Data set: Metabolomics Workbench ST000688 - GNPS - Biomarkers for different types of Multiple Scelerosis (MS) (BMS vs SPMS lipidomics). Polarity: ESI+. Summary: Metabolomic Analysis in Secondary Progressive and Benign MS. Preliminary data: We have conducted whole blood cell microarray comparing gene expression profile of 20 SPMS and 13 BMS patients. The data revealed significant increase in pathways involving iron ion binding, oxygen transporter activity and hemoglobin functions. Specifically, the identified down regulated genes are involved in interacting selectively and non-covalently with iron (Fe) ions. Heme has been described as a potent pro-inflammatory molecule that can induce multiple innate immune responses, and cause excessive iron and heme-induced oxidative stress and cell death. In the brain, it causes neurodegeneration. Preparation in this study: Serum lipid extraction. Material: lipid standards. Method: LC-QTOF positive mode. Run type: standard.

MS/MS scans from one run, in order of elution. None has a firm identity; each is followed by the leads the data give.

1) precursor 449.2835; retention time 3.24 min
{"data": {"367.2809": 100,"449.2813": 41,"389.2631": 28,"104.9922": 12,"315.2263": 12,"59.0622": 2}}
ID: Tentative formulas, best first: C21H41N2O8+ 0.19. Neutral losses: C2H4O2 to 389.2631.

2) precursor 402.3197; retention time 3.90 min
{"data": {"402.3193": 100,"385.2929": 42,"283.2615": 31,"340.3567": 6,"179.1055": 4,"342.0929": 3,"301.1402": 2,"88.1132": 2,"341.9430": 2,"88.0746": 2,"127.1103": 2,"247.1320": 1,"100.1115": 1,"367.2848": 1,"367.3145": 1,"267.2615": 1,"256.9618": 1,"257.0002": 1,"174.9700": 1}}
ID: Tentative composition C22H44NO5+. Estimated probability 0.69.

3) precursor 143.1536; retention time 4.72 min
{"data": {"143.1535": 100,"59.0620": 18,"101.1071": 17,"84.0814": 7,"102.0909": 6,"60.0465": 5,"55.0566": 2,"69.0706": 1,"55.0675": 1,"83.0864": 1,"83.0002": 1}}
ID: Assigned ions: 101.1071 C5H13N2+, 84.0814 C5H10N+. Ion C8H19N2+, likely [M+H]+ of C8H18N2; structure open.

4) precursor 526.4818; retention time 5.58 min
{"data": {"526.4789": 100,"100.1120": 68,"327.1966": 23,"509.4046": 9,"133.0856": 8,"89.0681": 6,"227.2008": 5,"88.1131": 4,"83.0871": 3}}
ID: By mass alone: 100.1120 C6H14N+, 88.1131 C5H14N+.

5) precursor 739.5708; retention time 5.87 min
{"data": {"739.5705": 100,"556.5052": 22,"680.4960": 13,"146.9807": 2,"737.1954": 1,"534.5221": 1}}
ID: Ion C40H81N2NaO6P+, likely [M+Na]+ of C40H81N2O6P; structure open. Estimated probability 0.88.

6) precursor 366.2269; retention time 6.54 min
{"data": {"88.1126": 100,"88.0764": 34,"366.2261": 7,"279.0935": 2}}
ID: Tentative formulas, best first: C20H32NO5+ 0.69. Under C20H32NO5+: peaks explained: 88.1126 C5H14N+, 88.0764 C4H10NO+.

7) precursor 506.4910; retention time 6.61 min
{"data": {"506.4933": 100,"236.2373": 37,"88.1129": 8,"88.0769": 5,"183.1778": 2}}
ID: Fragments: 236.2373 C16H30N+, 88.1129 C5H14N+, 88.0769 C4H10NO+. Tentative composition C33H64NO2+. Estimated probability 0.84.

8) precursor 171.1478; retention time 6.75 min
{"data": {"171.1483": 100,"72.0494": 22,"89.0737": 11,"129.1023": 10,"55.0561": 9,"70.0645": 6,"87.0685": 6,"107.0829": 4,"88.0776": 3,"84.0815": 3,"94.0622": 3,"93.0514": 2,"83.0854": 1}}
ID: By mass alone: 83.0854 C6H11+, 70.0645 C4H8N+.

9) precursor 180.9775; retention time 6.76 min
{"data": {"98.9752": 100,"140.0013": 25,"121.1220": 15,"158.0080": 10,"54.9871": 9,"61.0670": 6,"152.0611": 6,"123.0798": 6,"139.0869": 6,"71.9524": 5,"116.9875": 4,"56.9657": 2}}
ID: Reads as inorganic or metal-containing ion. Estimated probability 0.80.

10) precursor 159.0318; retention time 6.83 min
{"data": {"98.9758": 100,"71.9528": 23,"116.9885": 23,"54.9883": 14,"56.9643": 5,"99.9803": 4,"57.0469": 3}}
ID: Reads as inorganic or metal-containing ion. Estimated probability 0.80.

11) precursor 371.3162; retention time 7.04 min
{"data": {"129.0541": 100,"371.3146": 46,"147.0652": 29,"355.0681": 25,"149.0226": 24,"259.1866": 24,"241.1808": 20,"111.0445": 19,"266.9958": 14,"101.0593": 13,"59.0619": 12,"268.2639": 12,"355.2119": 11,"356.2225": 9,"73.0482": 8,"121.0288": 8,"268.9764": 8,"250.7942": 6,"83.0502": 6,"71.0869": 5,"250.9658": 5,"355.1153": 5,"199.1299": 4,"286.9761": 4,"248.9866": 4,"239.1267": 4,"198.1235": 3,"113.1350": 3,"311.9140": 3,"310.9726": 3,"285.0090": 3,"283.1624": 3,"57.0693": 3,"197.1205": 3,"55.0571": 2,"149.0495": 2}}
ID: Tentatively Di(2-ethylhexyl) adipate, CCCCC(CC)COC(=O)CCCCC(=O)OCC(CC)CCCC (C22H42O4, [M+H]+). Likely class: Fatty Acyls. A better scan would help confirm this. Estimated probability 0.64.
Ranked candidates for C22H42O4 [M+H]+: Di(2-ethylhexyl) adipate, CCCCC(CC)COC(=O)CCCCC(=O)OCC(CC)CCCC 64% | bis(2,2,4-trimethylpentyl) hexanedioate, CC(C)CC(C)(C)COC(=O)CCCCC(=O)OCC(C)(C)CC(C)C 4% | Dioctyl adipate, CCCCCCCCOC(=O)CCCCC(=O)OCCCCCCCC 3% | other 29%

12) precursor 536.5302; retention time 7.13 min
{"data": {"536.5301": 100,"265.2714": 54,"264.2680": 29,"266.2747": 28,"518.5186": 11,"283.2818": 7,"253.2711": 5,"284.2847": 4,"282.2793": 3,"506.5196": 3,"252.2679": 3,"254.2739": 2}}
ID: Tentative composition C35H68NO2+. The selected precursor is its M+2 isotope peak.

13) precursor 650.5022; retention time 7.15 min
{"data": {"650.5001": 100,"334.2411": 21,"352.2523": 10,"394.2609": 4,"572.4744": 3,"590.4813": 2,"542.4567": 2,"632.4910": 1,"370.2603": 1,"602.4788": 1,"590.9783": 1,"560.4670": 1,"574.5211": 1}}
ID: Tentative formulas, best first: C35H74NO5P2+ 0.15.

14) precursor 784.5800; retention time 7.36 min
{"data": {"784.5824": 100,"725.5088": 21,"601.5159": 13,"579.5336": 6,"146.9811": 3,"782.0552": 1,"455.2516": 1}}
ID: Fragment formulas: 725.5088 C39H75NaO8P+, 146.9811 C2H5NaO4P+. Tentative composition C42H84NNaO8P+. Estimated probability 0.63.

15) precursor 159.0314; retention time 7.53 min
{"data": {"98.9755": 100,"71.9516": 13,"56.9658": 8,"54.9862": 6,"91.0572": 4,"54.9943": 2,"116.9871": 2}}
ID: Reads as inorganic or metal-containing ion. Estimated probability 0.80.

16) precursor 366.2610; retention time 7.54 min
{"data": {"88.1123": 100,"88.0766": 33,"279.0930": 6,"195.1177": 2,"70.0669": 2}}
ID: Assigned ions: 88.1123 C5H14N+, 88.0766 C4H10NO+. Tentative composition C21H36NO4+. Estimated probability 0.85.
